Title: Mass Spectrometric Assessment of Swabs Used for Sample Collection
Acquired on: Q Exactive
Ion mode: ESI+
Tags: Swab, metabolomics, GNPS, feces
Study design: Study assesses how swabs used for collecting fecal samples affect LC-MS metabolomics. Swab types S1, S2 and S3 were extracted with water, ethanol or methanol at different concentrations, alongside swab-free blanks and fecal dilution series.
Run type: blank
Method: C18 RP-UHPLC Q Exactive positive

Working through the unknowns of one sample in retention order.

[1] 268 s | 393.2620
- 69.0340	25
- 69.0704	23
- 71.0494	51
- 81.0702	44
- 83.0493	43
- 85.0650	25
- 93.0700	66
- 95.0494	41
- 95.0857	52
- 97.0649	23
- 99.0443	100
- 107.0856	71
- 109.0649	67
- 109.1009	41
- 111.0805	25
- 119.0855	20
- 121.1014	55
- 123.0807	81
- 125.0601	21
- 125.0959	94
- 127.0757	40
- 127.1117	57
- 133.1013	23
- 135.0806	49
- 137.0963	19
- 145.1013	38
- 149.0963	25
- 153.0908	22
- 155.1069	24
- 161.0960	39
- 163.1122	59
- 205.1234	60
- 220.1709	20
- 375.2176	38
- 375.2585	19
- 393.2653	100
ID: By mass alone: 163.1122 C11H15O+, 155.1069 C9H15O2+, 149.0963 C10H13O+, 145.1013 C11H13+, 137.0963 C9H13O+, 135.0806 C9H11O+, 133.1013 C10H13+, 127.1117 C8H15O+, 127.0757 C7H11O2+, 125.0601 C7H9O2+, 123.0807 C8H11O+, 121.1014 C9H13+, 119.0855 C9H11+, 111.0805 C7H11O+, 109.1009 C8H13+, 109.0649 C7H9O+, 107.0856 C8H11+, 99.0443 C5H7O2+, 97.0649 C6H9O+, 95.0857 C7H11+, 95.0494 C6H7O+, 93.0700 C7H9+, 85.0650 C5H9O+, 83.0493 C5H7O+, 81.0702 C6H9+, 71.0494 C4H7O+, 69.0704 C5H9+, 69.0340 C4H5O+. Candidate ion formulas, none certain: C23H37O5+, score 0.50. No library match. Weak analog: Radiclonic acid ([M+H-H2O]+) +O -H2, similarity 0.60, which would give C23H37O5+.

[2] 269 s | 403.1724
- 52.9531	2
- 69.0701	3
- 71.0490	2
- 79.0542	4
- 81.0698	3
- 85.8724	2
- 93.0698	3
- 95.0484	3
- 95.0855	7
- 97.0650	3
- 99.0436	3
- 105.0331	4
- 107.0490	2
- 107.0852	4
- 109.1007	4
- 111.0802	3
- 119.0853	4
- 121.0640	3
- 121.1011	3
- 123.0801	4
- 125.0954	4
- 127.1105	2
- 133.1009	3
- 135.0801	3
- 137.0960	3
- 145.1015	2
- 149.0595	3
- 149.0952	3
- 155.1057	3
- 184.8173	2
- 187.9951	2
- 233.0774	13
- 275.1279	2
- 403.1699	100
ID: By mass alone: 145.1015 C11H13+, 137.0960 C9H13O+, 133.1009 C10H13+, 121.1011 C9H13+, 119.0853 C9H11+, 109.1007 C8H13+, 107.0852 C8H11+, 97.0650 C6H9O+, 95.0855 C7H11+, 93.0698 C7H9+, 81.0698 C6H9+, 79.0542 C6H7+, 71.0490 C4H7O+, 69.0701 C5H9+. No formula scored well. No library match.

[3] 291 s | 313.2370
- 67.0546	13 (C5H7+)
- 69.0703	9 (C5H9+)
- 71.0493	8 (C4H7O+)
- 71.0858	34 (C5H11+)
- 81.0701	29 (C6H9+)
- 93.0699	11 (C7H9+)
- 95.0491	10 (C6H7O+)
- 95.0855	52 (C7H11+)
- 97.0647	7 (C6H9O+)
- 97.1014	7 (C7H13+)
- 99.0807	31 (C6H11O+)
- 105.0336	10 (C7H5O+)
- 107.0857	11 (C8H11+)
- 109.0650	7 (C7H9O+)
- 109.1015	13 (C8H13+)
- 113.0966	7 (C7H13O+)
- 119.0860	11 (C9H11+)
- 121.1014	8 (C9H13+)
- 122.0971	7
- 123.0805	22 (C8H11O+)
- 125.0960	11 (C8H13O+)
- 127.1117	9 (C8H15O+)
- 133.1020	9 (C10H13+)
- 139.1121	8 (C9H15O+)
- 140.1069	100
- 141.1110	9
- 141.1275	22 (C9H17O+)
- 145.1016	12 (C11H13+)
- 150.1279	10
- 154.1219	7
- 159.1191	7
- 169.1227	9 (C10H17O2+)
- 277.2156	26 (C18H29O2+ (loss of 2 H2O))
- 294.1762	10
- 294.2091	9
- 295.2272	30 (C18H31O3+ (loss of H2O))
ID: C18H33O4+; most likely C18H32O4 as [M+H]+. No structure assigned.

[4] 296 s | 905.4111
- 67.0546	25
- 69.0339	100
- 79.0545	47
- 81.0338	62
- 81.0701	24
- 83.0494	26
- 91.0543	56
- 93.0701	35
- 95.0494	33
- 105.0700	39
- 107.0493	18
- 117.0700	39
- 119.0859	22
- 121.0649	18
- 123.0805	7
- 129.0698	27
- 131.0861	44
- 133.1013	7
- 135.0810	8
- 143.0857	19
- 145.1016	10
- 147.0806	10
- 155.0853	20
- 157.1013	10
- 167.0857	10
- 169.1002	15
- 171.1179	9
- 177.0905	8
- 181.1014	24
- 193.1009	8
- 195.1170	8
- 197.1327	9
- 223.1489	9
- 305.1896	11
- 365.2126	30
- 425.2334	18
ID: By mass alone: 157.1013 C12H13+, 155.0853 C12H11+, 145.1016 C11H13+, 143.0857 C11H11+, 135.0810 C9H11O+, 133.1013 C10H13+, 131.0861 C10H11+, 129.0698 C10H9+, 123.0805 C8H11O+, 121.0649 C8H9O+, 119.0859 C9H11+, 117.0700 C9H9+, 107.0493 C7H7O+, 105.0700 C8H9+, 95.0494 C6H7O+, 93.0701 C7H9+, 91.0543 C7H7+, 83.0494 C5H7O+, 81.0701 C6H9+, 81.0338 C5H5O+, 79.0545 C6H7+, 69.0339 C4H5O+, 67.0546 C5H7+. Often a marker: 91.0543 (benzyl or tropylium); isomers are possible. No formula scored well. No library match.

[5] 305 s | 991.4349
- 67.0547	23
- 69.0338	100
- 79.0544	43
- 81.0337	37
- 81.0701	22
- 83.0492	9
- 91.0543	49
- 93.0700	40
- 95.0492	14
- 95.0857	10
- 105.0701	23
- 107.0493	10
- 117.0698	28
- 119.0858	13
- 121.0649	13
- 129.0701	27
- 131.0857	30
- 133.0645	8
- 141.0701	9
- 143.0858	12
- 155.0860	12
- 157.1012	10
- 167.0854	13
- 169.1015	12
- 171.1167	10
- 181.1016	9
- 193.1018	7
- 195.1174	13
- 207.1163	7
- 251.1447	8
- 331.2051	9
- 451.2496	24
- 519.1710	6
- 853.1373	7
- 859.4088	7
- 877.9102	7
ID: By mass alone: 171.1167 C13H15+, 169.1015 C13H13+, 157.1012 C12H13+, 155.0860 C12H11+, 143.0858 C11H11+, 141.0701 C11H9+, 131.0857 C10H11+, 129.0701 C10H9+, 121.0649 C8H9O+, 119.0858 C9H11+, 117.0698 C9H9+, 107.0493 C7H7O+, 105.0701 C8H9+, 95.0857 C7H11+, 95.0492 C6H7O+, 93.0700 C7H9+, 91.0543 C7H7+, 83.0492 C5H7O+, 81.0701 C6H9+, 81.0337 C5H5O+, 79.0544 C6H7+, 69.0338 C4H5O+, 67.0547 C5H7+. Often a marker: 91.0543 (benzyl or tropylium); isomers are possible. No formula scored well. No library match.

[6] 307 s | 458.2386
- 56.0103	4
- 59.0497	18 (C3H7O+)
- 69.0704	6 (C5H9+)
- 71.0494	5 (C4H7O+)
- 74.1060	4
- 81.0701	7 (C6H9+)
- 83.0495	5 (C5H7O+)
- 89.0598	44 (C4H9O2+)
- 93.0700	7 (C7H9+)
- 105.0335	46 (C7H5O+)
- 105.0708	5 (C8H9+)
- 107.0855	9 (C8H11+)
- 109.1011	9 (C8H13+)
- 111.0805	5 (C7H11O+)
- 115.0390	6 (C5H7O3+)
- 117.0911	4 (C6H13O2+)
- 125.0962	8 (C8H13O+)
- 127.1110	5 (C8H15O+)
- 131.0860	5 (C10H11+)
- 133.0861	6 (C6H13O3+)
- 145.1012	6 (C11H13+)
- 149.0599	85 (C9H9O2+)
- 159.1173	18 (C12H15+)
- 163.0756	100 (C10H11O2+)
- 173.0814	7 (C8H13O4+)
- 178.0165	5
- 191.1435	5 (C13H19O+)
- 193.0858	9 (C11H13O3+)
- 220.1145	6
- 228.8109	5
- 233.0800	5
- 261.1332	9 (C12H21O6+)
- 435.9442	5
ID: C22H36NO9+; most likely C22H32O9 as [M+NH4]+. No structure assigned. Class: Benzene and substituted derivatives.

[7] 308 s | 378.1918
- 71.0496	7 (C4H7O+)
- 71.0857	6 (C5H11+)
- 81.0701	10 (C6H9+)
- 85.0654	17 (C5H9O+)
- 93.0700	9 (C7H9+)
- 95.0858	8 (C7H11+)
- 97.0648	5 (C6H9O+)
- 99.0440	17 (C5H7O2+)
- 99.0805	8 (C6H11O+)
- 105.0335	70 (C7H5O+)
- 105.0700	6 (C8H9+)
- 107.0854	10 (C8H11+)
- 109.0652	19 (C7H9O+)
- 109.1009	8 (C8H13+)
- 113.0594	7 (C6H9O2+)
- 123.0811	5 (C8H11O+)
- 125.0598	9 (C7H9O2+)
- 125.0963	20 (C8H13O+)
- 127.1118	18 (C8H15O+)
- 133.1018	9 (C10H13+)
- 135.0805	5 (C9H11O+)
- 147.1171	6 (C11H15+)
- 149.0599	100 (C9H9O2+)
- 149.0963	22 (C10H13O+)
- 155.1068	17 (C9H15O2+)
- 159.1178	6 (C12H15+)
- 161.1328	5 (C12H17+)
- 163.1118	9 (C11H15O+)
- 165.1276	6 (C11H17O+)
- 173.1320	6 (C13H17+)
- 183.1394	5
- 189.1263	7
- 209.1178	29 (C12H17O3+)
- 212.1290	8 (C11H18NO3+)
- 261.1469	17
- 378.1920	37 (precursor)
ID: C20H28NO6+; most likely C20H24O6 as [M+NH4]+. No structure assigned.

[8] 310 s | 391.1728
- 57.0704	100 (C4H9+)
- 58.0736	17
- 71.0494	16 (C4H7O+)
- 71.0859	23 (C5H11+)
- 93.0700	24 (C7H9+)
- 95.0491	12 (C6H7O+)
- 95.0855	20 (C7H11+)
- 97.0649	14 (C6H9O+)
- 105.0338	14 (C7H5O+)
- 105.0704	14 (C8H9+)
- 107.0859	16 (C8H11+)
- 109.1014	22 (C8H13+)
- 125.0965	16 (C8H13O+)
- 131.0000	21
- 133.1016	18 (C10H13+)
- 135.0808	23 (C9H11O+)
- 140.0051	54
- 141.0064	13
- 142.0018	13
- 149.0240	76 (C8H5O3+)
- 154.0029	83
- 155.0044	22
- 155.9986	69
- 179.1063	14 (C11H15O2+)
- 182.0340	43
- 183.0336	38
- 184.0306	75
- 190.9851	14
- 210.0652	35
- 211.0669	19
- 212.0614	19
- 217.0164	13
- 219.0553	24
- 233.0784	44 (C11H14NaO4+)
- 239.0983	15
- 351.1615	45
ID: Ion formula probably C19H28NaO7+.

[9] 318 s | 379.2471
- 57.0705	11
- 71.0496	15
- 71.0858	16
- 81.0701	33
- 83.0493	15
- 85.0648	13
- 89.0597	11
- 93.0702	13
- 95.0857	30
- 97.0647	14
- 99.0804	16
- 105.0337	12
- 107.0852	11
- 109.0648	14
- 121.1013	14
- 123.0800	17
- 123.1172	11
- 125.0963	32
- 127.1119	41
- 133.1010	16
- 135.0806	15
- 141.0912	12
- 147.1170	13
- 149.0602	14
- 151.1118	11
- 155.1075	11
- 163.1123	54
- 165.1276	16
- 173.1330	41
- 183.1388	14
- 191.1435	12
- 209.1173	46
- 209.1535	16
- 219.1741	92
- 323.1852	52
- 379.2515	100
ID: Neutral losses: C4H8 to 323.1852. Candidate ion formulas, none certain: C22H35O5+, score 0.86. Assuming C22H35O5+: peaks explained: 323.1852 C18H27O5+, 219.1741 C15H23O+, 209.1535 C13H21O2+, 209.1173 C12H17O3+, 191.1435 C13H19O+, 183.1388 C11H19O2+, 173.1330 C13H17+, 165.1276 C11H17O+, 163.1123 C11H15O+, 155.1075 C9H15O2+, 151.1118 C10H15O+, 149.0602 C9H9O2+, 147.1170 C11H15+, 141.0912 C8H13O2+, 135.0806 C9H11O+, 133.1010 C10H13+, 127.1119 C8H15O+, 125.0963 C8H13O+, 123.1172 C9H15+, 123.0800 C8H11O+, 121.1013 C9H13+, 109.0648 C7H9O+, 107.0852 C8H11+, 105.0337 C7H5O+, 99.0804 C6H11O+, 97.0647 C6H9O+, 95.0857 C7H11+, 93.0702 C7H9+, 85.0648 C5H9O+, 83.0493 C5H7O+, 81.0701 C6H9+, 71.0858 C5H11+, 71.0496 C4H7O+, 57.0705 C4H9+. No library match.

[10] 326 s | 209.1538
- 55.0547	13 (C4H7+)
- 67.0545	23 (C5H7+)
- 69.0339	23 (C4H5O+)
- 69.0702	44 (C5H9+)
- 71.0495	46 (C4H7O+)
- 81.0701	53 (C6H9+)
- 83.0859	14 (C6H11+)
- 85.0649	12 (C5H9O+)
- 93.0699	42 (C7H9+)
- 94.0653	41
- 95.0494	12 (C6H7O+)
- 95.0857	67 (C7H11+)
- 97.0650	24 (C6H9O+)
- 99.0443	32 (C5H7O2+)
- 99.0805	22 (C6H11O+)
- 107.0857	46 (C8H11+)
- 108.0809	22
- 109.1014	48 (C8H13+)
- 111.0807	13 (C7H11O+ (loss of C6H10O))
- 117.9595	25
- 121.1011	43 (C9H13+ (loss of C4H8O2))
- 123.0806	81 (C8H11O+ (loss of C5H10O))
- 125.0597	13 (C7H9O2+ (loss of C6H12))
- 133.1015	40 (C10H13+ (loss of C3H8O2))
- 135.0807	23 (C9H11O+ (loss of C4H10O))
- 135.1168	30 (C10H15+ (loss of C3H6O2))
- 140.0710	36
- 149.0602	31
- 149.0960	22 (C10H13O+ (loss of C3H8O))
- 149.1329	40 (C11H17+ (loss of C2H4O2))
- 151.1121	87 (C10H15O+ (loss of C3H6O))
- 164.1435	100
- 173.1330	27 (C13H17+ (loss of 2 H2O))
- 191.1436	28 (C13H19O+ (loss of H2O))
- 191.1796	35
- 209.1533	96 (precursor)
ID: Composition C13H21O2+; not identified further.

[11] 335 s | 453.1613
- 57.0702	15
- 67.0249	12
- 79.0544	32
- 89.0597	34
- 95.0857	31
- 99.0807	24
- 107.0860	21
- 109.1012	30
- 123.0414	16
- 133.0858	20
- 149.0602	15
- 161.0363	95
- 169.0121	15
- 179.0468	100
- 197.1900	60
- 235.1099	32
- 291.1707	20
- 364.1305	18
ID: By mass alone: 133.0858 C6H13O3+, 109.1012 C8H13+, 107.0860 C8H11+, 99.0807 C6H11O+, 95.0857 C7H11+, 89.0597 C4H9O2+, 79.0544 C6H7+, 57.0702 C4H9+. Often a marker: 133.0858 (polyethylene glycol unit), 89.0597 (polyethylene glycol unit); isomers are possible. No formula scored well. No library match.

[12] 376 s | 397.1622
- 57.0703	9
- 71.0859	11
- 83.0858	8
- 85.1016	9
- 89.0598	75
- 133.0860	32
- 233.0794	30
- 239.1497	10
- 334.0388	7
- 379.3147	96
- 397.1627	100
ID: By mass alone: 133.0860 C6H13O3+, 89.0598 C4H9O2+, 85.1016 C6H13+, 83.0858 C6H11+, 71.0859 C5H11+, 57.0703 C4H9+. Often a marker: 133.0860 (polyethylene glycol unit), 89.0598 (polyethylene glycol unit); isomers are possible. No formula scored well. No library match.

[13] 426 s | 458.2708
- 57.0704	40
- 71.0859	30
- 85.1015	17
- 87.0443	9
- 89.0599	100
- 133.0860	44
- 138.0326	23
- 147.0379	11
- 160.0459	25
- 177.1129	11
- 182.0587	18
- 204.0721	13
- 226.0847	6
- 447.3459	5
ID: By mass alone: 133.0860 C6H13O3+, 89.0599 C4H9O2+, 87.0443 C4H7O2+, 85.1015 C6H13+, 71.0859 C5H11+, 57.0704 C4H9+. Often a marker: 133.0860 (polyethylene glycol unit), 89.0599 (polyethylene glycol unit); isomers are possible. No formula scored well. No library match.

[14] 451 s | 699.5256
- 57.0704	35 (C4H9+)
- 71.0859	40 (C5H11+)
- 85.1013	23 (C6H13+)
- 87.0444	9 (C4H7O2+)
- 89.0598	100 (C4H9O2+)
- 133.0862	44 (C6H13O3+)
- 173.0455	5 (C7H9O5+)
- 177.1133	9 (C8H17O4+)
- 238.8655	6
- 323.3966	6
- 375.0977	5
- 634.5306	6
ID: Tentatively CCCCCCCCCCCCCCOCCOCCOCCOCCOCCOCCOCCOCCOCCOCCOCCO or a related isomer (C36H74O12, [M+H]+).
Structure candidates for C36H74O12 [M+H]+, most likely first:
- 53% CCCCCCCCCCCCCCOCCOCCOCCOCCOCCOCCOCCOCCOCCOCCOCCO
- 4% CCCCCCCCCCCCOCCCCOCCOCCOCCOCCOCCOCCOCCOCCOCCOCCO
- 43% none of these

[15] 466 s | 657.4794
- 57.0339	10 (C3H5O+)
- 59.0497	100 (C3H7O+)
- 87.0442	25 (C4H7O2+)
- 89.0599	12 (C4H9O2+)
- 117.0912	36 (C6H13O2+)
- 132.0833	5
- 133.0857	11 (C6H13O3+)
- 149.0602	6 (C9H9O2+)
- 207.8847	7
- 217.8710	7
- 504.3871	7
- 599.3207	7
ID: Tentatively PPG (11), CC(O)COC(C)COC(C)COC(C)COC(C)COC(C)COC(C)COC(C)COC(C)COC(C)COC(C)CO (C33H68O12, [M+H]+).
Structure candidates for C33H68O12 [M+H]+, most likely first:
- 65% PPG (11), CC(O)COC(C)COC(C)COC(C)COC(C)COC(C)COC(C)COC(C)COC(C)COC(C)COC(C)CO
- 35% none of these

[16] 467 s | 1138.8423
- 57.0340	13 (C3H5O+)
- 59.0497	100 (C3H7O+)
- 79.0546	3
- 81.0703	5 (C6H9+)
- 115.0754	7 (C6H11O2+)
- 117.0912	40 (C6H13O2+)
- 175.1335	7 (C9H19O3+)
- 220.1770	3
- 312.3884	4
- 431.3009	4
- 456.4552	4
- 484.7924	4
- 565.6405	4
- 867.4860	4
ID: Tentatively CC(O)COC(C)COC(C)COC(C)COC(C)COC(C)COC(C)COC(C)COC(C)COC(C)COC(C)COC(C)COC(C)COC(C)COC(C)COC(C)COC(C)COC(C)COC(C)CO (C57H116O20, [M+NH4]+).
Structure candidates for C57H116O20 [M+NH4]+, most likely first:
- 54% CC(O)COC(C)COC(C)COC(C)COC(C)COC(C)COC(C)COC(C)COC(C)COC(C)COC(C)COC(C)COC(C)COC(C)COC(C)COC(C)COC(C)COC(C)COC(C)CO
- 46% none of these
